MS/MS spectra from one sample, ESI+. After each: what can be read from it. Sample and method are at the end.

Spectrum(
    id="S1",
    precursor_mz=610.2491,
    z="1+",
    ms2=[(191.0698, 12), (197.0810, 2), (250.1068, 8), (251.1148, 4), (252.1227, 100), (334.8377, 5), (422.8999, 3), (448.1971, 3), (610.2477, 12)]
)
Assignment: Tentative formulas, best first: C29H40NO13+ (score 0.56, explains 65%). Top candidate: [M+NH4]+ of C29H36O13. If C29H40NO13+: fragment formulas: 252.1227 C13H18NO4+, 250.1068 C13H16NO4+, 191.0698 C11H11O3+. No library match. Observed at 3.0 min.

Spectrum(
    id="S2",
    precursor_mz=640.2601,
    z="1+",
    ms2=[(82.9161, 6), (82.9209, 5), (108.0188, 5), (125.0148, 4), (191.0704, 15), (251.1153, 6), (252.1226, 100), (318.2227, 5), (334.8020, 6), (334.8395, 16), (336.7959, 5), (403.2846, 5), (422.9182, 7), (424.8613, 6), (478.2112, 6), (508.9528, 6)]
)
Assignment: Fragments with one fitting formula: 108.0188 C4H2N3O+. Tentative formulas, best first: C30H42NO14+ (score 0.28, explains 48%). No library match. Observed at 3.3 min.

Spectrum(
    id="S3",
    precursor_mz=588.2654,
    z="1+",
    ms2=[(82.9157, 6), (120.0559, 6), (127.0753, 11, "C7H11O2+"), (155.0703, 9, "C8H11O3+"), (167.0703, 23, "C9H11O3+"), (175.8312, 6), (183.0650, 100, "C9H11O4+"), (334.6925, 15), (334.7267, 9), (334.7555, 8), (422.7950, 6)]
)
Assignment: Ion formula probably C27H42NO13+. Confidence 0.68. Observed at 3.7 min.

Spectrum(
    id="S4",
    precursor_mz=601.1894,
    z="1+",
    ms2=[(54.9706, 1), (82.9134, 1), (168.7893, 1), (171.0491, 1), (228.0642, 5, "C10H12O6+•"), (309.7845, 1), (334.7288, 2), (334.7648, 2), (393.1626, 3), (423.1025, 12), (424.1128, 3), (436.1458, 2), (438.1300, 2), (439.1355, 29, "C22H24NaO8+ (loss of C6H10O5)"), (478.2222, 1), (601.1885, 100, "C28H34NaO13+ (precursor)")]
)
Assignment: Ion formula probably C28H34NaO13+. Confidence 0.81. Observed at 4.1 min.

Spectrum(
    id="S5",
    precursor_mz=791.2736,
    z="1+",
    ms2=[(205.0472, 34, "C9H10NaO4+"), (351.1055, 7, "C15H20NaO8+"), (577.1886, 11, "C26H34NaO13+"), (591.2044, 8, "C27H36NaO13+"), (629.2188, 19, "C30H38NaO13+ (loss of C6H10O5)"), (640.8839, 6), (778.7593, 5), (791.2715, 100, "C36H48NaO18+ (precursor)")]
)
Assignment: Ion formula probably C36H48NaO18+. Confidence 0.85. Observed at 4.2 min.

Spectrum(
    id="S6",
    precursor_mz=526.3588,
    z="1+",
    ms2=[(97.0652, 9, "C6H9O+"), (109.1021, 3), (111.0810, 4), (121.1006, 4), (133.1017, 5, "C10H13+"), (135.1169, 6, "C10H15+"), (147.1174, 4), (149.1325, 3), (152.0564, 3), (229.1954, 3), (247.2052, 5, "C17H27O+"), (255.0508, 3), (265.2151, 16, "C17H29O2+"), (283.2264, 100, "C17H31O3+"), (346.1559, 10), (364.1712, 3), (391.0498, 3), (445.2780, 4)]
)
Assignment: Ion formula probably C25H52NO10+. This scan alone may not settle the call. Confidence 0.68. Observed at 4.4 min.

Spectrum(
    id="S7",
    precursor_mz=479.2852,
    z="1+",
    ms2=[(71.0134, 42, "C3H3O2+"), (71.0496, 24, "C4H7O+"), (81.0703, 59, "C6H9+"), (93.0701, 22, "C7H9+"), (95.0858, 76, "C7H11+"), (99.0443, 56, "C5H7O2+"), (109.1013, 26, "C8H13+"), (119.0854, 27, "C9H11+"), (121.1010, 22, "C9H13+"), (123.1169, 33, "C9H15+"), (135.1168, 26, "C10H15+"), (137.1320, 29, "C10H17+"), (161.1322, 74, "C12H17+"), (179.1427, 32, "C12H19O+"), (187.1480, 37, "C14H19+"), (205.1584, 27, "C14H21O+"), (223.1687, 100, "C14H23O2+"), (241.1796, 60, "C14H25O3+")]
)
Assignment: Ion formula probably C23H43O10+. Confidence 0.58. Observed at 4.5 min.
Structure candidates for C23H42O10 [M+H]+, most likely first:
  Climacomontanetate, CC(=O)OC(CC(O)C(C)(O)CCC=C(C)C)C(C)=CCOC(CO)C(O)C(O)C(O)CO, p=20%
  CC(=O)OC(CC(O)C(C)(O)CCC=C(C)C)C(C)=CCOCC(O)C(O)C(O)C(O)CO, p=11%
  none of these, p=69%

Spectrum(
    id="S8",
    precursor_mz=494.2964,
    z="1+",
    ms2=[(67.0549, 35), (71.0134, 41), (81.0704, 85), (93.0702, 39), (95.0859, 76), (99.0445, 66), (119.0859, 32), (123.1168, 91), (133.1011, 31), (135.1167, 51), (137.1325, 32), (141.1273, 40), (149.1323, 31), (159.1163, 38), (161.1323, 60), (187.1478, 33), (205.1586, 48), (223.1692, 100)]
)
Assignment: Tentative formulas, best first: C23H44NO10+ (score 0.83, explains 100%). Top candidate: [M+NH4]+ of C23H40O10. If C23H44NO10+: fragment formulas: 223.1692 C14H23O2+, 205.1586 C14H21O+, 187.1478 C14H19+, 161.1323 C12H17+, 159.1163 C12H15+, 149.1323 C11H17+, 141.1273 C9H17O+, 137.1325 C10H17+, 135.1167 C10H15+, 133.1011 C10H13+, 123.1168 C9H15+, 119.0859 C9H11+, 99.0445 C5H7O2+, 95.0859 C7H11+, 93.0702 C7H9+, 81.0704 C6H9+, 71.0134 C3H3O2+, 67.0549 C5H7+. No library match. Observed at 4.5 min.

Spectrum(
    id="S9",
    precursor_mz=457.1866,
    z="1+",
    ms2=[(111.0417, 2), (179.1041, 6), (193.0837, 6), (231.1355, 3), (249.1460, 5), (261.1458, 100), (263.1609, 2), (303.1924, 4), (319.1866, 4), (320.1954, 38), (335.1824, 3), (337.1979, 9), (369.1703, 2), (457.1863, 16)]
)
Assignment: Ion formula probably C25H29O8+. This scan alone may not settle the call. Some main peaks are unassigned, so the spectrum may be mixed. Observed at 4.5 min.

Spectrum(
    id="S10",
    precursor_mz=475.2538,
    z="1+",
    ms2=[(67.0550, 7, "C5H7+"), (71.0497, 7, "C4H7O+"), (85.0289, 12, "C4H5O2+"), (93.0702, 7, "C7H9+"), (95.0859, 9, "C7H11+"), (109.1014, 7, "C8H13+"), (119.0857, 8, "C9H11+"), (121.1013, 12, "C9H13+"), (123.0806, 11, "C8H11O+"), (125.0599, 9, "C7H9O2+"), (137.0962, 9, "C9H13O+"), (179.1064, 10, "C11H15O2+"), (219.1379, 11, "C14H19O2+"), (237.1486, 11, "C14H21O3+"), (259.1691, 8, "C17H23O2+"), (277.1798, 14, "C17H25O3+ (loss of C6H14O7)"), (295.1902, 100, "C17H27O4+ (loss of C6H12O6)"), (313.2007, 16, "C17H29O5+ (loss of C6H10O5)")]
)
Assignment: C23H39O10+; most likely C23H38O10 as [M+H]+. No structure assigned. Confidence 0.73. Observed at 4.7 min.

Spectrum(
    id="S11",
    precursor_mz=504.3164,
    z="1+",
    ms2=[(71.0498, 100, "C4H7O+"), (81.0703, 44, "C6H9+"), (93.0703, 32, "C7H9+"), (95.0859, 40, "C7H11+"), (119.0857, 73, "C9H11+"), (123.0804, 82, "C8H11O+"), (125.0599, 41, "C7H9O2+"), (133.1014, 41, "C10H13+"), (135.1166, 45, "C10H15+"), (149.0959, 34, "C10H13O+"), (157.1010, 30, "C12H13+"), (159.1167, 56, "C12H15+"), (161.0959, 52, "C11H13O+"), (175.1112, 29, "C12H15O+"), (201.1275, 51, "C14H17O+"), (271.1695, 29, "C18H23O2+"), (289.1792, 52), (307.1896, 46)]
)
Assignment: C25H46NO9+; most likely C25H42O9 as [M+NH4]+. No structure assigned. Confidence 0.77. Observed at 4.9 min.

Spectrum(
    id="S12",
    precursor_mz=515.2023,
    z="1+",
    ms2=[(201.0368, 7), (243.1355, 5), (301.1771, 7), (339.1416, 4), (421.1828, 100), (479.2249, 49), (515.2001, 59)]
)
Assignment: Composition C26H31N2O9+; not identified further. This scan alone may not settle the call. Observed at 4.9 min.

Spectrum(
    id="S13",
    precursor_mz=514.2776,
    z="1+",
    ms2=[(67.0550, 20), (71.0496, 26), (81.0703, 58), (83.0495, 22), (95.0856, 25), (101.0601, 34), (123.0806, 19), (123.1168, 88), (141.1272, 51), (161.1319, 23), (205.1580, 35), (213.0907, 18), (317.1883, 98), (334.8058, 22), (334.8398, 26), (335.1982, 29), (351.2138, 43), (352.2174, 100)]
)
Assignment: Fragments with one fitting formula: 161.1319 C12H17+, 123.1168 C9H15+, 123.0806 C8H11O+, 101.0601 C5H9O2+, 95.0856 C7H11+, 83.0495 C5H7O+, 81.0703 C6H9+, 71.0496 C4H7O+, 67.0550 C5H7+. Tentative formulas, best first: C27H41NNaO7+ (score 0.18, explains 92%). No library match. Observed at 5.2 min.

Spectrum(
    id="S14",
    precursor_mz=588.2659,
    ms2=[(85.0288, 38, "C4H5O2+"), (95.0494, 54, "C6H7O+"), (105.0186, 27, "C3H5O4+"), (127.0389, 68, "C6H7O3+"), (145.0494, 62, "C6H9O4+"), (159.0285, 44, "C6H7O5+"), (159.0805, 77, "C11H11O+"), (169.1004, 28, "C13H13+"), (171.0800, 65, "C12H11O+"), (173.0962, 47, "C12H13O+"), (181.1010, 42, "C14H13+"), (183.1174, 32, "C14H15+"), (185.0962, 38, "C13H13O+"), (209.1322, 39, "C16H17+"), (231.0499, 36, "C9H11O7+"), (251.1432, 59, "C18H19O+"), (269.1525, 100, "C18H21O2+"), (287.1634, 94, "C18H23O3+")]
)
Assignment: Ion formula probably C27H42NO13+. Confidence 0.61. Observed at 5.2 min.

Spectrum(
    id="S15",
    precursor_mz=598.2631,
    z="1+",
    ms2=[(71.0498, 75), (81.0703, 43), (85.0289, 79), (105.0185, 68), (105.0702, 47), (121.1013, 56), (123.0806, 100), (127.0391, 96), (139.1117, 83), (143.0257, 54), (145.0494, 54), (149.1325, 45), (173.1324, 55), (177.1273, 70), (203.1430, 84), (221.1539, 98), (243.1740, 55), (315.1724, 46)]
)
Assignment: Fragments with one fitting formula: 173.1324 C13H17+, 149.1325 C11H17+, 127.0391 C6H7O3+, 123.0806 C8H11O+, 121.1013 C9H13+, 105.0702 C8H9+, 105.0185 C3H5O4+, 85.0289 C4H5O2+, 81.0703 C6H9+, 71.0498 C4H7O+. Tentative formulas, best first: C25H45NO13P+ (score 0.23, explains 100%). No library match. Observed at 5.3 min.

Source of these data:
Source: Leucanthemum
Acquired on: Orbitrap Fusion
Setting: botanical garden, adult live plants
Material: leaf
Title: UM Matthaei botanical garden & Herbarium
Keywords: Plant peptides
